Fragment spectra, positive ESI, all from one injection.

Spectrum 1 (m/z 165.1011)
strong: 105.0682 [C8H9+ loss of CH4N2O]
medium: 61.0366, 79.0562, 122.0927
Result: Tentative composition C9H13N2O+. Retention 539 s.
Possible structures for C9H12N2O [M+H]+ (probability): Phenethylurea, NC(=O)NCCc1ccccc1 (0.41); none of these (0.59)

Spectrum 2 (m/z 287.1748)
strong: 105.0688 [C8H9+], 122.1012, 128.9909
Result: Tentative composition C17H23N2O2+. Retention 615 s.

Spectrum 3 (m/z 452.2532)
strong: 105.0659 [C3H9N2O2+], 148.0731 [C9H10NO+]
medium: 104.0317 [C3H6NO3+], 122.0960 [C8H12N+], 130.0680
weak: 117.9685, 148.9563
Result: Tentative composition C26H34N3O4+. Retention 662 s.

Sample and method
Source: Streptomyces sp.
Acquired on: 6530A Q-TOF LC/MS
Study design: Extracts of environmental Streptomyces and Nocardia actinobacterial isolates from Mexico were profiled by LC-MS/MS for natural products discovery. The design is a survey of isolates without treatment groups.
Strain: KL118A
Latitude and longitude as deposited: 18.06 N, 89.48 W
Project: Mexican Actinobacterial Isolates
